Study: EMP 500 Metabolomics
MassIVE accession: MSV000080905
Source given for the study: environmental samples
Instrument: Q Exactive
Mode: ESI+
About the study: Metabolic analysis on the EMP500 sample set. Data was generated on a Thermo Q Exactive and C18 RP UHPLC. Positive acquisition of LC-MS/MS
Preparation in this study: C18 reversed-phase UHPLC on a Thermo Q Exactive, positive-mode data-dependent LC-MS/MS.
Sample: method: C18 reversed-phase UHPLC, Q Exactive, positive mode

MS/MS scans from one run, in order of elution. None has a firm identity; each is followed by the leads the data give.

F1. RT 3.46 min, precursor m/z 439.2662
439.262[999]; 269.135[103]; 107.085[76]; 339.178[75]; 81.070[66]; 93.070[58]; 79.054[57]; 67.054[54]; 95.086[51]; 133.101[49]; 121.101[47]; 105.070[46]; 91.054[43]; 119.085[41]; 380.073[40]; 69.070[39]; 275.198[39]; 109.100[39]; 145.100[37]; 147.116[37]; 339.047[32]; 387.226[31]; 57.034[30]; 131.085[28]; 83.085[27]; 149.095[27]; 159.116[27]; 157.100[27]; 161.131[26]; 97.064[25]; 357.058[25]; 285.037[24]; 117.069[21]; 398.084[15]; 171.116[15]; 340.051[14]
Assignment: By mass alone: 159.116 C12H15+, 133.101 C10H13+, 121.101 C9H13+, 119.085 C9H11+, 117.069 C9H9+, 107.085 C8H11+, 105.070 C8H9+, 95.086 C7H11+, 93.070 C7H9+, 91.054 C7H7+, 83.085 C6H11+, 81.070 C6H9+, 79.054 C6H7+, 69.070 C5H9+, 67.054 C5H7+, 57.034 C3H5O+. Commonly read as 91.054 (benzyl or tropylium), though other structures fit. Ranked ion formulas (unconfirmed): C22H40NaO7+ (92% of fragment height).

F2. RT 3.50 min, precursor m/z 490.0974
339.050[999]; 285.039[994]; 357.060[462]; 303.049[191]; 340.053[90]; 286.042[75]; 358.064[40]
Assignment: Likely Fumarprotocetraric Acid, Cc1cc(O)c(C=O)c2c1C(=O)Oc1c(COC(=O)C=CC(=O)O)c(O)c(C(=O)O)c(C)c1O2 (C22H16O12, [M+NH4]+). Class: Depsides and depsidones. Confidence 0.87.
Chance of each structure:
  Fumarprotocetraric Acid, Cc1cc(O)c(C=O)c2c1C(=O)Oc1c(COC(=O)C=CC(=O)O)c(O)c(C(=O)O)c(C)c1O2 as [M+NH4]+: 87%
  Cc1cc(O)c(C=O)c2c1C(=O)Oc1c(CO)c(O)c(C(=O)NC(CC(=O)O)C(=O)O)c(C)c1O2 as [M+H]+ (in silico): 3%
  other: 10%
Assigned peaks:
  285.039 C15H9O6+
  303.049 C15H11O7+ loss of C7H9NO5
  339.050 C18H11O7+ loss of C4H9NO5
  357.060 C18H13O8+ loss of C4H7NO4

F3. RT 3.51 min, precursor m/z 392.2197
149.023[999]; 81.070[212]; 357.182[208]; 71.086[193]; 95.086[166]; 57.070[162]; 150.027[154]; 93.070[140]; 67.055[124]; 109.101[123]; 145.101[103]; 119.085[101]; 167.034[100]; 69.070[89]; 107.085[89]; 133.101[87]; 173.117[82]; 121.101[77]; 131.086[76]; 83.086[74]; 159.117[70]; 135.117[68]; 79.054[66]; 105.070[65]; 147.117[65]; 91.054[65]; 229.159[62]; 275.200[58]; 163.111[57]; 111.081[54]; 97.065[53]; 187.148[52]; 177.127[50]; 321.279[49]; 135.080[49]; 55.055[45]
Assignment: Mass differences fit H2O + NH3 to 357.182. By mass alone: 159.117 C12H15+, 147.117 C11H15+, 145.101 C11H13+, 135.117 C10H15+, 133.101 C10H13+, 131.086 C10H11+, 121.101 C9H13+, 119.085 C9H11+, 109.101 C8H13+, 107.085 C8H11+, 105.070 C8H9+, 95.086 C7H11+, 93.070 C7H9+, 91.054 C7H7+, 83.086 C6H11+, 81.070 C6H9+, 79.054 C6H7+, 71.086 C5H11+, 69.070 C5H9+, 67.055 C5H7+, 57.070 C4H9+. Ranked ion formulas (unconfirmed): C25H30NO3+ (91% of fragment height).
